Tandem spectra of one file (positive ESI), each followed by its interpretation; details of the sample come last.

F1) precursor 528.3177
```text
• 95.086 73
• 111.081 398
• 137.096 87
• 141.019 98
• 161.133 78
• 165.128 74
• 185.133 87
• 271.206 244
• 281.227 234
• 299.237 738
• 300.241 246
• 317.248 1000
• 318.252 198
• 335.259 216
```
By mass alone: 165.128 C11H17O+, 161.133 C12H17+, 141.019 C6H5O4+, 137.096 C9H13O+, 111.081 C7H11O+, 95.086 C7H11+. Eluted at 3.4 min.

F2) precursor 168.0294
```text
• 84.960 167
• 94.029 44 C5H4NO+ (C2H2O3 lost)
• 102.970 34
• 109.065 39
• 112.040 66 C5H6NO2+ (C2O2 lost)
• 121.084 94
• 126.055 51
• 140.035 803 C6H6NO3+ (CO lost)
• 141.038 53
• 168.029 1000 precursor
```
C7H6NO4+; most likely C7H5NO4 as [M+H]+. No structure assigned. Eluted at 0.6 min.
Candidates for C7H5NO4 [M+H]+, with the chance of each: 2,6-Pyridinedicarboxylic acid, O=C(O)c1cccc(C(=O)O)n1, p=0.12 | something else, p=0.88

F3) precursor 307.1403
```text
• 81.034 77 C5H5O+
• 84.081 126 C5H10N+
• 86.097 206 C5H12N+
• 104.053 77
• 114.049 83
• 150.066 151 C7H8N3O+ (C7H11NO3 lost)
• 192.077 84 C9H10N3O2+ (C5H9NO2 lost)
• 202.098 627 C11H12N3O+ (C3H7NO3 lost)
• 204.114 103 C11H14N3O+ (C3H5NO3 lost)
• 247.119 111 C12H15N4O2+ (C2H4O2 lost)
• 265.130 199 C12H17N4O3+ (C2H2O lost)
• 289.130 96 C14H17N4O3+ (H2O lost)
• 291.124 81
• 307.140 1000 precursor
```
Best ion formula, uncertain: C14H19N4O4+. This scan alone may not settle the call. Eluted at 0.9 min.

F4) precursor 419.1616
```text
• 111.044 98 C6H7O2+
• 117.103 73 C5H13N2O+
• 148.076 76 C9H10NO+
• 186.020 643 C5H9NNaO3S+
• 192.139 130 C12H18NO+
• 201.113 111 C10H17O4+
• 202.856 73
• 234.149 1000 C14H20NO2+ (C5H8NNaO3S lost)
• 235.152 99
• 247.107 79
• 256.131 184 C14H19NNaO2+ (C5H9NO3S lost)
• 260.100 73
• 299.029 255
• 343.685 73
```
Best ion formula, uncertain: C19H28N2NaO5S+. Eluted at 3.0 min.

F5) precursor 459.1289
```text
• 255.065 1000 C15H11O4+
• 256.069 165
• 285.076 125 C16H13O5+ (C7H10O5 lost)
```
Best ion formula, uncertain: C23H23O10+. Eluted at 3.0 min.

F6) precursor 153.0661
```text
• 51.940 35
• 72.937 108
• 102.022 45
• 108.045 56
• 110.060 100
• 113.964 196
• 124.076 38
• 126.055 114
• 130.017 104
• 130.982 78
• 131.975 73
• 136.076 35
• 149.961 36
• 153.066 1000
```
Composition C7H9N2O2+; not identified further. Possibly formed in the source. Eluted at 0.4 min.

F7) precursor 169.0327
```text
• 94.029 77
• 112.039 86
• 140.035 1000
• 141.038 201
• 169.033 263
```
[M+H]+ of C7H5NO4; a weak lead is 2,6-Pyridinedicarboxylic acid, O=C(O)c1cccc(C(=O)O)n1 or something close to it. Class: Pyridines and derivatives. What was isolated is the M+1 isotope of that ion. Eluted at 0.6 min.

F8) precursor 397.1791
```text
• 70.066 55 C4H8N+
• 86.097 55 C5H12N+
• 91.890 40
• 148.076 47 C9H10NO+
• 176.108 69 C11H14NO+
• 192.139 80 C12H18NO+
• 216.138 112 C14H18NO+ (C5H11NO4S lost)
• 234.149 1000 C14H20NO2+ (C5H9NO3S lost)
• 235.152 207
```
Best ion formula, uncertain: C19H29N2O5S+. Class: Carboxylic acids and derivatives. Eluted at 2.7 min.

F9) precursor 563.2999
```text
• 76.040 243 C2H6NO2+
• 91.890 93
• 158.081 136 C7H12NO3+
• 209.133 165
• 213.164 141 C16H21+
• 227.143 135 C16H19O+
• 319.242 339
• 337.253 548
• 338.256 137
• 412.285 1000
• 413.288 266
• 430.295 388
• 431.298 135
• 448.306 129
```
Composition C26H47N2O9S+; not identified further. Class: Steroids and steroid derivatives. Eluted at 3.6 min.

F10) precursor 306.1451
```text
• 70.029 103 C3H4NO+
• 70.065 372 C4H8N+
• 72.081 221 C4H10N+
• 84.081 634 C5H10N+
• 86.097 295 C5H12N+
• 110.072 395 C5H8N3+ (C10H12O4 lost)
• 116.071 109 C5H10NO2+ (C10H10N2O2 lost)
• 130.086 124 C6H12NO2+ (C9H8N2O2 lost)
• 151.076 572 C9H11O2+ (C6H9N3O2 lost)
• 156.077 1000 C6H10N3O2+ (C9H10O2 lost)
• 168.982 101
• 184.978 114
• 212.972 115
• 284.957 199
```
C15H20N3O4+; most likely C15H19N3O4 as [M+H]+. No structure assigned. Eluted at 0.5 min.
Candidates for C15H19N3O4 [M+H]+, with the chance of each: COc1cc(C(C)NC(Cc2cnc[nH]2)C(=O)O)ccc1O (in silico), p=0.16 | something else, p=0.84

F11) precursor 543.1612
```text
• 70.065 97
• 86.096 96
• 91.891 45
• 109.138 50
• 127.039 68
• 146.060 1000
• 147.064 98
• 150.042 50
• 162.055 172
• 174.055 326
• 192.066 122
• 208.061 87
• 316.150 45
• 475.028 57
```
By mass alone: 127.039 C6H7O3+, 86.096 C5H12N+, 70.065 C4H8N+. Eluted at 3.0 min.

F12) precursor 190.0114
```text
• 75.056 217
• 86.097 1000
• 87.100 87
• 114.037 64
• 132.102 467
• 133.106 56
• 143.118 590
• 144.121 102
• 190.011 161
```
Composition C7H5NNaO4+; not identified further. Another ion of the same compound would help confirm this. Much of the strong signal is not assigned to this ion. Eluted at 0.5 min.

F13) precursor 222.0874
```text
• 58.066 54 C3H8N+ (C7H4N2O3 lost)
• 113.964 88
• 134.060 1000 C8H8NO+ (C2H4N2O2 lost)
• 135.064 105
• 137.964 66
• 141.959 69
• 155.975 178
• 156.983 67
• 176.107 55
• 177.957 88
• 178.072 216
• 200.973 98
• 204.077 415 C10H10N3O2+ (H2O lost)
• 222.087 913 precursor
```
Best ion formula, uncertain: C10H12N3O3+. The call may need more than this one scan. Eluted at 0.7 min.
Candidates for C10H11N3O3 [M+H]+, with the chance of each: phorbatopsin B, NC1=NC(=O)C(C(O)c2ccc(O)cc2)N1, p=0.12 | something else, p=0.88

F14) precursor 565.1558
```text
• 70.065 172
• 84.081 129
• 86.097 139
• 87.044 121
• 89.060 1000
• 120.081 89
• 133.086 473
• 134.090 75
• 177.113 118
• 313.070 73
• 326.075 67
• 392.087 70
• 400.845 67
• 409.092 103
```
By mass alone: 133.086 C6H13O3+, 120.081 C8H10N+, 89.060 C4H9O2+, 87.044 C4H7O2+, 86.097 C5H12N+, 84.081 C5H10N+, 70.065 C4H8N+. Eluted at 2.7 min.

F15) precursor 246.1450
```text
• 69.070 197 C5H9+ (C5H11N3O4 lost)
• 72.081 211 C4H10N+ (C6H10N2O4 lost)
• 86.097 1000 C5H12N+ (C5H8N2O4 lost)
• 87.055 248 C3H7N2O+ (C7H13NO3 lost)
• 88.039 327 C3H6NO2+ (C7H14N2O2 lost)
• 110.024 218 C5H4NO2+ (C5H16N2O2 lost)
• 132.102 687 C6H14NO2+ (C4H6N2O2 lost)
• 141.103 559 C7H13N2O+ (C3H7NO3 lost)
• 166.087 517 C9H12NO2+ (CH8N2O2 lost)
• 183.113 741 C9H15N2O2+ (CH5NO2 lost)
• 187.108 355 C8H15N2O3+ (C2H5NO lost)
• 201.124 772 C9H17N2O3+ (CH3NO lost)
• 212.092 611
• 229.118 285 C10H17N2O4+ (NH3 lost)
```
C10H20N3O4+; most likely C10H19N3O4 as [M+H]+. No structure assigned. Class: Carboxylic acids and derivatives. Eluted at 0.6 min.
Candidates for C10H19N3O4 [M+H]+, with the chance of each: Asn-Leu, CC(C)CC(NC(=O)C(N)CC(N)=O)C(=O)O, p=0.12 | Asparaginyl-Isoleucine, CCC(C)C(NC(=O)C(N)CC(N)=O)C(=O)O, p=0.04 | something else, p=0.84

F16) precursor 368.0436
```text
• 144.819 41
• 271.060 1000 C15H11O5+ (H3NO3S lost)
• 272.062 216
• 287.055 179 C15H11O6+ (H3NO2S lost)
• 288.058 68
• 351.017 363 C15H11O8S+ (NH3 lost)
• 352.021 77
```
C15H14NO8S+; most likely C15H10O8S as [M+NH4]+. No structure assigned. Eluted at 3.3 min.

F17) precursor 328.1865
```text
• 70.065 553 C4H8N+
• 72.081 424 C4H10N+
• 84.081 326 C5H10N+
• 116.071 165 C5H10NO2+
• 120.081 507 C8H10N+
• 127.039 163 C6H7O3+
• 132.081 389 C9H10N+ (C6H16N2O5 lost)
• 137.046 172
• 166.086 436 C9H12NO2+ (C6H14N2O3 lost)
• 178.087 200 C10H12NO2+ (C5H14N2O3 lost)
• 231.134 182 C10H19N2O4+ (C5H7NO lost)
• 264.123 460 C14H18NO4+ (CH8N2O lost)
• 292.118 475
• 310.129 1000
```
C15H26N3O5+; most likely C15H25N3O5 as [M+H]+. No structure assigned. Eluted at 0.5 min.
Candidates for C15H25N3O5 [M+H]+, with the chance of each: CC(C)C(NC(=O)C1CC(O)CN1C(=O)C1CCCN1)C(=O)O (in silico), p=0.15 | something else, p=0.85

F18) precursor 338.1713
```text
• 84.081 78 C5H10N+
• 116.071 54 C5H10NO2+
• 177.055 48 C10H9O3+ (C6H15N3O2 lost)
• 191.118 1000 C11H15N2O+ (C5H9NO4 lost)
• 192.122 140
• 233.129 54 C13H17N2O2+ (C3H7NO3 lost)
• 254.151 57 C12H20N3O3+ (C4H4O2 lost)
• 278.150 92 C14H20N3O3+ (C2H4O2 lost)
• 295.129 46 C14H19N2O5+ (C2H5N lost)
• 296.161 186 C14H22N3O4+ (C2H2O lost)
```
Composition C16H24N3O5+; not identified further. This scan alone may not settle the call. Eluted at 2.6 min.

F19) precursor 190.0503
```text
• 119.049 41 C8H7O+ (C2HNO2 lost)
• 128.020 68
• 162.055 1000 C9H8NO2+ (CO lost)
• 163.059 106
```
Tentatively Kynurenic acid, O=C(O)c1cc(=O)c2ccccc2[nH]1 (C10H7NO3, [M+H]+). Class: Quinolines and derivatives. Eluted at 1.9 min.
Candidates for C10H7NO3 [M+H]+, with the chance of each: Kynurenic acid, O=C(O)c1cc(=O)c2ccccc2[nH]1, p=0.54 | 8-hydroxy-2-quinolinecarboxylic acid, O=C(O)c1ccc2cccc(O)c2n1, p=0.05 | something else, p=0.41

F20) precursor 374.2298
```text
• 70.065 111 C4H8N+
• 84.081 198 C5H10N+
• 86.097 540 C5H12N+
• 102.055 115 C4H8NO2+
• 114.055 70 C5H8NO2+
• 116.071 138 C5H10NO2+
• 159.092 65 C10H11N2+
• 170.118 190 C9H16NO2+
• 215.139 1000 C10H19N2O3+ (C7H13NO3 lost)
• 216.124 88 C10H18NO4+ (C7H14N2O2 lost)
• 216.142 202
• 230.139 69 C11H20NO4+ (C6H12N2O2 lost)
• 243.134 84 C11H19N2O4+ (C6H13NO2 lost)
• 244.138 72
```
C17H32N3O6+; most likely C17H31N3O6 as [M+H]+. No structure assigned. Eluted at 2.8 min.

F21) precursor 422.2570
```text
• 67.055 96 C5H7+
• 81.070 168 C6H9+
• 83.086 73 C6H11+
• 90.977 80
• 91.889 101
• 93.070 101 C7H9+
• 95.086 125 C7H11+
• 107.086 101 C8H11+
• 126.022 1000 C2H8NO3S+
• 159.117 97 C12H15+
• 177.128 72 C12H17O+
• 277.217 136 C18H29O2+ (C2H11NO4S lost)
• 351.233 88
• 371.259 95
```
A weak lead: FA 18:1;O2 amide of taurine, C20H39NO6S, [M+H]+. Eluted at 3.8 min.

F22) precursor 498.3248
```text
• 98.060 147 C5H8NO+
• 108.048 1000 C3H10NOS+
• 141.019 112 C6H5O4+
• 151.076 799 C9H11O2+
• 163.075 91 C10H11O2+
• 191.107 308 C12H15O2+
• 271.170 130 C18H23O2+
• 289.180 533 C18H25O3+
• 319.242 178 C24H31+ (C3H17NO5S lost)
• 337.253 347 C24H33O+ (C3H15NO4S lost)
• 380.294 294 C26H38NO+ (CH10O4S lost)
• 381.298 110
• 444.293 162 C27H42NO2S+ (3 H2O lost)
• 445.298 117 C24H45O5S+ (C3H3N lost)
```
Tentatively CC(CCC(=O)NCCS(C)=O)C1CCC2C3C(O)CC4CC(O)CCC4(C)C3CC(O)C12C (C27H47NO5S, [M+H]+). Class: Steroids and steroid derivatives. Eluted at 3.8 min.
Candidates for C27H47NO5S [M+H]+, with the chance of each: CC(CCC(=O)NCCS(C)=O)C1CCC2C3C(O)CC4CC(O)CCC4(C)C3CC(O)C12C, p=0.68 | something else, p=0.32

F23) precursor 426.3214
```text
• 91.889 118
• 95.086 90 C7H11+
• 107.086 82 C8H11+
• 147.117 84 C11H15+
• 159.117 127 C12H15+
• 245.154 84
• 353.247 273
• 354.252 132
• 355.263 1000 C24H35O2+ (H9NO3 lost)
• 356.267 348
• 371.258 190
• 372.262 87
• 373.273 188 C24H37O3+ (2 H2O + NH3 lost)
• 374.277 105
```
[M+NH4]+ of C24H40O5; probably cholic acid, CC(CCC(=O)O)C1CCC2C3C(O)CC4CC(O)CCC4(C)C3CC(O)C12C or a near isomer. Class: Steroids and steroid derivatives. Eluted at 3.8 min.
Candidates for C24H40O5 [M+NH4]+, with the chance of each: cholic acid, CC(CCC(=O)O)C1CCC2C3C(O)CC4CC(O)CCC4(C)C3CC(O)C12C, p=0.36 | Muricholic acid, CC(CCC(=O)O)C1CCC2C3C(O)C(O)C4CC(O)CCC4(C)C3CCC12C, p=0.17 | 1,3,12-Trihydroxycholan-24-oic acid, CC(CCC(=O)O)C1CCC2C3CCC4CC(O)CC(O)C4(C)C3CC(O)C12C, p=0.03 | CC(CCC(=O)O)C1CC2C3C(O)CC4CC(O)CCC4(C)C3CC(O)C2(C)C1, p=0.03 | something else, p=0.41

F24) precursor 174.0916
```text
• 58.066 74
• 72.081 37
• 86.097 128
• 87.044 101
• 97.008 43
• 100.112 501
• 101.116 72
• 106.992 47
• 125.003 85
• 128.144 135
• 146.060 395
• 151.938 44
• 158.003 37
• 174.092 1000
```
Neutral losses: C2H4 to 146.060. By mass alone: 100.112 C6H14N+. Eluted at 3.5 min.

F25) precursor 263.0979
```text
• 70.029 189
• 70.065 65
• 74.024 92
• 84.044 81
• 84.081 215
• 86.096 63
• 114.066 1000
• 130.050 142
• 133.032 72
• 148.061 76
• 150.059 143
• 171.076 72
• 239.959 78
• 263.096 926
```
By mass alone: 148.061 C5H10NO4+, 130.050 C5H8NO3+, 114.066 C4H8N3O+, 84.081 C5H10N+, 84.044 C4H6NO+, 74.024 C2H4NO2+, 70.065 C4H8N+, 70.029 C3H4NO+. Eluted at 0.5 min.

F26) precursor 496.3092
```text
• 91.888 113
• 91.891 126
• 98.060 94 C5H8NO+
• 100.076 68 C5H10NO+
• 108.048 1000 C3H10NOS+
• 124.043 72 C3H10NO2S+
• 317.227 178 C24H29+ (C3H17NO5S lost)
• 335.237 197 C24H31O+ (C3H15NO4S lost)
• 336.240 85
• 378.280 305 C26H36NO+ (CH10O4S lost)
• 379.282 133
• 396.290 180 C26H38NO2+ (CH8O3S lost)
• 442.279 111 C27H40NO2S+ (3 H2O lost)
• 482.757 74
```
C27H46NO5S+; most likely C27H45NO5S as [M+H]+. No structure assigned. Eluted at 3.7 min.
Candidates for C27H45NO5S [M+H]+, with the chance of each: CC(CCC(=O)NCCS(C)=O)C1CCC2C3C(=O)CC4CC(O)CCC4(C)C3CC(O)C12C, p=0.40 | something else, p=0.60

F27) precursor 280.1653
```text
• 84.081 253 C5H10N+ (C9H12N2O3 lost)
• 86.097 170 C5H12N+ (C9H10N2O3 lost)
• 109.076 246 C6H9N2+ (C8H13NO3 lost)
• 120.081 191 C8H10N+ (C6H12N2O3 lost)
• 130.087 129 C6H12NO2+ (C8H10N2O lost)
• 136.062 262
• 162.041 198
• 165.055 225 C9H9O3+ (C5H13N3 lost)
• 166.086 143 C9H12NO2+ (C5H10N2O lost)
• 175.123 304 C11H15N2+ (C3H7NO3 lost)
• 183.066 193
• 192.150 198 C11H18N3+ (C3H4O3 lost)
• 238.155 149 C12H20N3O2+ (C2H2O lost)
• 280.166 1000 precursor
```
Best ion formula, uncertain: C14H22N3O3+. Eluted at 1.0 min.

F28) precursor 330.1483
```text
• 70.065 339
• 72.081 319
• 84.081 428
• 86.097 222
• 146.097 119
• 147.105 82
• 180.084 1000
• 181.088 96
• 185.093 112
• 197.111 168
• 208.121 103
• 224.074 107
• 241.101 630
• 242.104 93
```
Candidate ion formulas, none certain: C14H24N3O4S+ (score 0.61, explains 93%). Top candidate: [M+H]+ of C14H23N3O4S. If C14H24N3O4S+: main product ions: 241.101 C11H17N2O2S+, 224.074 C11H14NO2S+, 197.111 C10H17N2S+, 185.093 C8H13N2O3+, 180.084 C10H14NS+, 146.097 C10H12N+, 86.097 C5H12N+, 84.081 C5H10N+, 72.081 C4H10N+, 70.065 C4H8N+. Eluted at 0.6 min.

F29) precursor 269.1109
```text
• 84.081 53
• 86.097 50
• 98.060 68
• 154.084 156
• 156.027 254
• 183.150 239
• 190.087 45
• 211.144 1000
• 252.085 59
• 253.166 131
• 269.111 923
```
C10H18N2NaO5+; most likely C10H18N2O5 as [M+Na]+. No structure assigned. Much of the strong signal is not assigned to this ion. Eluted at 0.7 min.

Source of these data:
Organism: Mus musculus
Acquired on: Q Exactive
Study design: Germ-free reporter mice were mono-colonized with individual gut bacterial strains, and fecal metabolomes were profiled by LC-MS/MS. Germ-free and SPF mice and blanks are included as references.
Run details: material: feces
Study: Mono-Colonized GF Reporter Mice
Tags: Germ-free, Mouse
MassIVE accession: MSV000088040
